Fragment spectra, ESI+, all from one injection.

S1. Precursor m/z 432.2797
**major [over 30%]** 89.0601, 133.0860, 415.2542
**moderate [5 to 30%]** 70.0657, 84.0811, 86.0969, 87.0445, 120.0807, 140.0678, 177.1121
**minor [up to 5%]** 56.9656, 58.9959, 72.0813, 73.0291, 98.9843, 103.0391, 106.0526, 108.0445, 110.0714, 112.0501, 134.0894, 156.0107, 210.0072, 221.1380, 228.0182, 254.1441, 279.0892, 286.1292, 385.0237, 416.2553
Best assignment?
[M+NH4]+ of C18H38O10, probably Nonaethylene glycol, OCCOCCOCCOCCOCCOCCOCCOCCOCCO. Retention time: 135 s.
Annotated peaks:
- 415.2542: C18H39O10+ (loss of NH3)
- 177.1121: C8H17O4+ (piece *CCOCCOCCOCCO)
- 133.0860: C6H13O3+ (piece *CCOCCOCCO)
- 89.0601: C4H9O2+ (piece *CCOCCO)
- 87.0445: C4H7O2+
Structure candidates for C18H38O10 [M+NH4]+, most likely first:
- 0.73 Nonaethylene glycol, OCCOCCOCCOCCOCCOCCOCCOCCOCCO
- 0.27 none of these

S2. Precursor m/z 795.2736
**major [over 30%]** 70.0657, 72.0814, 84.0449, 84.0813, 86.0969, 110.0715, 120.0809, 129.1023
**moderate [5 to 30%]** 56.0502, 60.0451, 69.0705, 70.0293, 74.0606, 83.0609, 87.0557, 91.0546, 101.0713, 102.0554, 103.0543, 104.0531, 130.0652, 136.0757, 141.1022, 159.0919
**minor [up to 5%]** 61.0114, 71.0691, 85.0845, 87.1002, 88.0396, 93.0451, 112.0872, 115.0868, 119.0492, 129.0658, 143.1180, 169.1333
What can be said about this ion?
Small ions: 159.0919 C10H11N2+, 141.1022 C7H13N2O+, 136.0757 C8H10NO+, 130.0652 C9H8N+, 129.1023 C6H13N2O+, 120.0809 C8H10N+, 110.0715 C5H8N3+, 103.0543 C8H7+, 102.0554 C4H8NO2+, 101.0713 C4H9N2O+, 91.0546 C7H7+, 87.0557 C3H7N2O+, 86.0969 C5H12N+, 84.0813 C5H10N+, 84.0449 C4H6NO+. No confident formula. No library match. Retention time: 154 s.

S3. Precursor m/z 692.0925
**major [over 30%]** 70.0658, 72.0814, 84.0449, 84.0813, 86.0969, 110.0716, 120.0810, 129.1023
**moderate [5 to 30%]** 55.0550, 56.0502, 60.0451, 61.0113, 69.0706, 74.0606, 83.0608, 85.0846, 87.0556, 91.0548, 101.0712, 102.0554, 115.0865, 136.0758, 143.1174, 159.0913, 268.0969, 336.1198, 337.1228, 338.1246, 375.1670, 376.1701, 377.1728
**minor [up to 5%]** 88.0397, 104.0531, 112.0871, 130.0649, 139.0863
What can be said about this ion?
Small ions: 159.0913 C10H11N2+, 136.0758 C8H10NO+, 129.1023 C6H13N2O+, 120.0810 C8H10N+, 115.0865 C5H11N2O+, 110.0716 C5H8N3+, 102.0554 C4H8NO2+, 101.0712 C4H9N2O+, 87.0556 C3H7N2O+, 86.0969 C5H12N+, 84.0449 C4H6NO+, 83.0608 C4H7N2+. No confident formula. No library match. Retention time: 163 s.

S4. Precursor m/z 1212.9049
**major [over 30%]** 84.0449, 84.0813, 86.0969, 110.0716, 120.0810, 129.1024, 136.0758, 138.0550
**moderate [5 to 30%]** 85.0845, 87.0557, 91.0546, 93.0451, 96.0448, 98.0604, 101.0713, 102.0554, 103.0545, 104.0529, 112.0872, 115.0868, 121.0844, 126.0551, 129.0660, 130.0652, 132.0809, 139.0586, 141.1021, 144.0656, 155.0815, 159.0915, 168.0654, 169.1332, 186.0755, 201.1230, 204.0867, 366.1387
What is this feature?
Small ions: 169.1332 C9H17N2O+, 168.0654 C8H10NO3+, 159.0915 C10H11N2+, 155.0815 C7H11N2O2+, 144.0656 C6H10NO3+, 141.1021 C7H13N2O+, 138.0550 C7H8NO2+, 136.0758 C8H10NO+, 132.0809 C9H10N+, 130.0652 C9H8N+, 129.1024 C6H13N2O+, 129.0660 C5H9N2O2+, 126.0551 C6H8NO2+, 120.0810 C8H10N+, 115.0868 C5H11N2O+, 112.0872 C5H10N3+, 110.0716 C5H8N3+, 103.0545 C8H7+, 102.0554 C4H8NO2+, 101.0713 C4H9N2O+, 98.0604 C5H8NO+, 96.0448 C5H6NO+, 93.0451 C5H5N2+, 91.0546 C7H7+, 87.0557 C3H7N2O+, 86.0969 C5H12N+. No confident formula. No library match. Retention time: 157 s.

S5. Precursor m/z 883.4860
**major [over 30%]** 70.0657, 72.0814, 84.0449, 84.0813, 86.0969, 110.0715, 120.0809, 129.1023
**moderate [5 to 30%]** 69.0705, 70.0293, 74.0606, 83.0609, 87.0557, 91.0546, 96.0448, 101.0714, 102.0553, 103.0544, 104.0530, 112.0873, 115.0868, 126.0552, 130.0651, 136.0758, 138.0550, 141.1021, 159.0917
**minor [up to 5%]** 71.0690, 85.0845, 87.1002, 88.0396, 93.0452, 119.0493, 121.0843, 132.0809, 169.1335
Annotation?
Small ions: 159.0917 C10H11N2+, 141.1021 C7H13N2O+, 138.0550 C7H8NO2+, 136.0758 C8H10NO+, 130.0651 C9H8N+, 129.1023 C6H13N2O+, 126.0552 C6H8NO2+, 120.0809 C8H10N+, 115.0868 C5H11N2O+, 112.0873 C5H10N3+, 110.0715 C5H8N3+, 103.0544 C8H7+, 102.0553 C4H8NO2+, 101.0714 C4H9N2O+, 96.0448 C5H6NO+, 91.0546 C7H7+, 87.0557 C3H7N2O+, 86.0969 C5H12N+, 84.0813 C5H10N+, 84.0449 C4H6NO+. No confident formula. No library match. Retention time: 162 s.

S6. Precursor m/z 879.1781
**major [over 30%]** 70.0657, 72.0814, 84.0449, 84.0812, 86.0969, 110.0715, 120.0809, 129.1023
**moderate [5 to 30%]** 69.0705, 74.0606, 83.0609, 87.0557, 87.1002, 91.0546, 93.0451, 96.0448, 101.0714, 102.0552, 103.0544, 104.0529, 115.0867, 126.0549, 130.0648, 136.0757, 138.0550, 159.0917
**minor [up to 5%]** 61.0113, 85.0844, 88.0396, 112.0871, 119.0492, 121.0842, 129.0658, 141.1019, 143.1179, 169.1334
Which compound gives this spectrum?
Small ions: 159.0917 C10H11N2+, 138.0550 C7H8NO2+, 136.0757 C8H10NO+, 130.0648 C9H8N+, 129.1023 C6H13N2O+, 126.0549 C6H8NO2+, 120.0809 C8H10N+, 115.0867 C5H11N2O+, 110.0715 C5H8N3+, 103.0544 C8H7+, 102.0552 C4H8NO2+, 101.0714 C4H9N2O+, 96.0448 C5H6NO+, 93.0451 C5H5N2+, 91.0546 C7H7+, 87.0557 C3H7N2O+, 86.0969 C5H12N+, 84.0812 C5H10N+, 84.0449 C4H6NO+. No confident formula. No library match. Retention time: 157 s.

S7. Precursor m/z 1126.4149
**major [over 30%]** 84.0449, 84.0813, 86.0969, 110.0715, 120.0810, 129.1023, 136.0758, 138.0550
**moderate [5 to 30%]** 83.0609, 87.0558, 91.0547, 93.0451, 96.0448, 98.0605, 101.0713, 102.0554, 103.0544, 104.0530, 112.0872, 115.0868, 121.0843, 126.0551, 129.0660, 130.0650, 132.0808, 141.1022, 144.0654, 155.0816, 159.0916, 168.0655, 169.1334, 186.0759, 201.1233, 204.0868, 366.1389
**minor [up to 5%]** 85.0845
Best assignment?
Small ions: 169.1334 C9H17N2O+, 168.0655 C8H10NO3+, 159.0916 C10H11N2+, 155.0816 C7H11N2O2+, 144.0654 C6H10NO3+, 141.1022 C7H13N2O+, 138.0550 C7H8NO2+, 136.0758 C8H10NO+, 132.0808 C9H10N+, 130.0650 C9H8N+, 129.1023 C6H13N2O+, 129.0660 C5H9N2O2+, 126.0551 C6H8NO2+, 120.0810 C8H10N+, 115.0868 C5H11N2O+, 112.0872 C5H10N3+, 110.0715 C5H8N3+, 103.0544 C8H7+, 102.0554 C4H8NO2+, 101.0713 C4H9N2O+, 98.0605 C5H8NO+, 96.0448 C5H6NO+, 93.0451 C5H5N2+, 91.0547 C7H7+, 86.0969 C5H12N+. No confident formula. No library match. Retention time: 162 s.

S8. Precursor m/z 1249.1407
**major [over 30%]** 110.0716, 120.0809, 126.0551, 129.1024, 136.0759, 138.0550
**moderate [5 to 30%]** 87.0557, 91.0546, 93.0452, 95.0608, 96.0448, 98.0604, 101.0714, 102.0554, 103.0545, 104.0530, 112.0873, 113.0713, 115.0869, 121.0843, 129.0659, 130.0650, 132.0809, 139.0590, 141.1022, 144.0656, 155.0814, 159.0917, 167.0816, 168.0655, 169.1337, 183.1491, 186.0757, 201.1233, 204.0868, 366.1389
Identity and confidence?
Small ions: 169.1337 C9H17N2O+, 168.0655 C8H10NO3+, 167.0816 C8H11N2O2+, 159.0917 C10H11N2+, 155.0814 C7H11N2O2+, 144.0656 C6H10NO3+, 141.1022 C7H13N2O+, 138.0550 C7H8NO2+, 136.0759 C8H10NO+, 132.0809 C9H10N+, 130.0650 C9H8N+, 129.1024 C6H13N2O+, 129.0659 C5H9N2O2+, 126.0551 C6H8NO2+, 120.0809 C8H10N+, 115.0869 C5H11N2O+, 113.0713 C5H9N2O+, 112.0873 C5H10N3+, 110.0716 C5H8N3+, 103.0545 C8H7+, 102.0554 C4H8NO2+, 101.0714 C4H9N2O+, 98.0604 C5H8NO+, 96.0448 C5H6NO+, 95.0608 C5H7N2+, 93.0452 C5H5N2+, 91.0546 C7H7+, 87.0557 C3H7N2O+. No confident formula. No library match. Retention time: 157 s.

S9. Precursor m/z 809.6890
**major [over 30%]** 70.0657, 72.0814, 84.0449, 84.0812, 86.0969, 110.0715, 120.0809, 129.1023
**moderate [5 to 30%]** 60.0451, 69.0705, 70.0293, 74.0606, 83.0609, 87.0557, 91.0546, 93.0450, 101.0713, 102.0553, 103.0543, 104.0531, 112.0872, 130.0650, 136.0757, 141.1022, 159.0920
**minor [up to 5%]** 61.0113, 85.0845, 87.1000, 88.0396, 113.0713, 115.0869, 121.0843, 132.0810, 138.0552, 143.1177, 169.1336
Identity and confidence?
Small ions: 159.0920 C10H11N2+, 141.1022 C7H13N2O+, 136.0757 C8H10NO+, 130.0650 C9H8N+, 129.1023 C6H13N2O+, 120.0809 C8H10N+, 112.0872 C5H10N3+, 110.0715 C5H8N3+, 103.0543 C8H7+, 102.0553 C4H8NO2+, 101.0713 C4H9N2O+, 93.0450 C5H5N2+, 91.0546 C7H7+, 87.0557 C3H7N2O+, 86.0969 C5H12N+, 84.0812 C5H10N+, 84.0449 C4H6NO+. No confident formula. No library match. Retention time: 156 s.

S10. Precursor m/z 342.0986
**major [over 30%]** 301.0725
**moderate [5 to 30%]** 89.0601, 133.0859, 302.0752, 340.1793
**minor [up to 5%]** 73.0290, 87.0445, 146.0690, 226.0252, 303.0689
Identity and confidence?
Small ions: 133.0859 C6H13O3+, 89.0601 C4H9O2+. No confident formula. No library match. Retention time: 137 s.

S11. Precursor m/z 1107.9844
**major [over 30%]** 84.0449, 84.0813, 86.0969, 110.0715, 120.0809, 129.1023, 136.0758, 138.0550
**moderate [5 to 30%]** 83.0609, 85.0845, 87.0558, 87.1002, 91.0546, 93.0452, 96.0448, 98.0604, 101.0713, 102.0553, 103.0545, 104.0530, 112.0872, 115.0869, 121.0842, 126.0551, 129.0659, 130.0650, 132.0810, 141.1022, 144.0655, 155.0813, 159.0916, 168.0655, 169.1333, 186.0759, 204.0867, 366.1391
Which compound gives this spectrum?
Small ions: 169.1333 C9H17N2O+, 168.0655 C8H10NO3+, 159.0916 C10H11N2+, 155.0813 C7H11N2O2+, 144.0655 C6H10NO3+, 141.1022 C7H13N2O+, 138.0550 C7H8NO2+, 136.0758 C8H10NO+, 132.0810 C9H10N+, 130.0650 C9H8N+, 129.1023 C6H13N2O+, 129.0659 C5H9N2O2+, 126.0551 C6H8NO2+, 120.0809 C8H10N+, 115.0869 C5H11N2O+, 112.0872 C5H10N3+, 110.0715 C5H8N3+, 103.0545 C8H7+, 102.0553 C4H8NO2+, 101.0713 C4H9N2O+, 98.0604 C5H8NO+, 96.0448 C5H6NO+, 93.0452 C5H5N2+, 91.0546 C7H7+, 87.0558 C3H7N2O+, 86.0969 C5H12N+, 84.0813 C5H10N+, 84.0449 C4H6NO+, 83.0609 C4H7N2+. No confident formula. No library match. Retention time: 157 s.

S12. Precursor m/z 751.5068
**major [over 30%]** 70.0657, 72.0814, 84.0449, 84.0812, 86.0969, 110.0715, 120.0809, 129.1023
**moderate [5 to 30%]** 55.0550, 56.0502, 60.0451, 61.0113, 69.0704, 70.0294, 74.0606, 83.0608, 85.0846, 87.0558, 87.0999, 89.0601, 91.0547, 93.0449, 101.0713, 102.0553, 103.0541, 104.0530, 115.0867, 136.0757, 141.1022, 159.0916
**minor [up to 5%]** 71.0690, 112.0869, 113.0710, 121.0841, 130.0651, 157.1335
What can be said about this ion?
Small ions: 159.0916 C10H11N2+, 141.1022 C7H13N2O+, 136.0757 C8H10NO+, 129.1023 C6H13N2O+, 120.0809 C8H10N+, 115.0867 C5H11N2O+, 110.0715 C5H8N3+, 103.0541 C8H7+, 102.0553 C4H8NO2+, 101.0713 C4H9N2O+, 93.0449 C5H5N2+, 91.0547 C7H7+, 89.0601 C4H9O2+, 87.0558 C3H7N2O+, 86.0969 C5H12N+, 84.0812 C5H10N+, 84.0449 C4H6NO+, 83.0608 C4H7N2+. No confident formula. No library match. Retention time: 151 s.

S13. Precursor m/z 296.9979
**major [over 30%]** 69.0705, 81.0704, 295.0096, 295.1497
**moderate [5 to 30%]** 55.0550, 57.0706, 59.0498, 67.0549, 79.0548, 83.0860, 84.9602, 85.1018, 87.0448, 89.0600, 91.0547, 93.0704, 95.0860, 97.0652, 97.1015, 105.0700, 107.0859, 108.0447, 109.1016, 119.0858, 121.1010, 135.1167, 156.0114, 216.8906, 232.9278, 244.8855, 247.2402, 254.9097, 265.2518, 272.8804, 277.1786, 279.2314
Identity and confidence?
Small ions: 95.0860 C7H11+, 89.0600 C4H9O2+, 83.0860 C6H11+. No confident formula. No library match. Retention time: 140 s.

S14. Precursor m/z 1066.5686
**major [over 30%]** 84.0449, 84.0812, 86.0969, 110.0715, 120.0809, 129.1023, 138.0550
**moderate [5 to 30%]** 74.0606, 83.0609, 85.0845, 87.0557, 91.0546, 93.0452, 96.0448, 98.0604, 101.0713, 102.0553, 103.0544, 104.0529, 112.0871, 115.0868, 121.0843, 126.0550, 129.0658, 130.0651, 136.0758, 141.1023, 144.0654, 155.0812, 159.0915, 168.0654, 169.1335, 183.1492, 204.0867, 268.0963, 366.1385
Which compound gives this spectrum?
Small ions: 169.1335 C9H17N2O+, 168.0654 C8H10NO3+, 159.0915 C10H11N2+, 155.0812 C7H11N2O2+, 144.0654 C6H10NO3+, 141.1023 C7H13N2O+, 138.0550 C7H8NO2+, 136.0758 C8H10NO+, 130.0651 C9H8N+, 129.1023 C6H13N2O+, 129.0658 C5H9N2O2+, 126.0550 C6H8NO2+, 120.0809 C8H10N+, 115.0868 C5H11N2O+, 112.0871 C5H10N3+, 110.0715 C5H8N3+, 103.0544 C8H7+, 102.0553 C4H8NO2+, 101.0713 C4H9N2O+, 98.0604 C5H8NO+, 96.0448 C5H6NO+, 93.0452 C5H5N2+, 91.0546 C7H7+, 87.0557 C3H7N2O+, 86.0969 C5H12N+, 84.0812 C5H10N+, 84.0449 C4H6NO+. No confident formula. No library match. Retention time: 165 s.

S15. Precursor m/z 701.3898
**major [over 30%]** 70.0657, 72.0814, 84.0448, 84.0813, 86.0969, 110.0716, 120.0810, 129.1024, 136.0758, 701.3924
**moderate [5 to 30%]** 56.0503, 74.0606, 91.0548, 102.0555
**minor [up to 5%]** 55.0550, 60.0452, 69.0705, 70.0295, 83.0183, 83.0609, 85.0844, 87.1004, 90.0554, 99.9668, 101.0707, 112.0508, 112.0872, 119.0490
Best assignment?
Small ions: 136.0758 C8H10NO+, 129.1024 C6H13N2O+, 120.0810 C8H10N+, 110.0716 C5H8N3+, 86.0969 C5H12N+, 84.0448 C4H6NO+. No confident formula. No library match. Retention time: 139 s.

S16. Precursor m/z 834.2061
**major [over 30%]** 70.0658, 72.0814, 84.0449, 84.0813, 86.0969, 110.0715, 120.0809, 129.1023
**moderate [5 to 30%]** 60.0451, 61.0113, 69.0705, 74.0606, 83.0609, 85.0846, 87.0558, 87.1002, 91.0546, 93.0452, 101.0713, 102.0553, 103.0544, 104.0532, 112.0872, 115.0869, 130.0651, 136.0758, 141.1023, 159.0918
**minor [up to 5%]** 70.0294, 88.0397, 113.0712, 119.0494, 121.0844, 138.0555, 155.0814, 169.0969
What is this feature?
Small ions: 159.0918 C10H11N2+, 141.1023 C7H13N2O+, 136.0758 C8H10NO+, 130.0651 C9H8N+, 129.1023 C6H13N2O+, 120.0809 C8H10N+, 115.0869 C5H11N2O+, 112.0872 C5H10N3+, 110.0715 C5H8N3+, 103.0544 C8H7+, 102.0553 C4H8NO2+, 101.0713 C4H9N2O+, 93.0452 C5H5N2+, 91.0546 C7H7+, 86.0969 C5H12N+, 84.0813 C5H10N+, 84.0449 C4H6NO+. No confident formula. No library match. Retention time: 154 s.

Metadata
Source: Mus musculus
Instrument: Q Exactive
Run type: standard
Method: C8 column, positive mode, Q Exactive
Study: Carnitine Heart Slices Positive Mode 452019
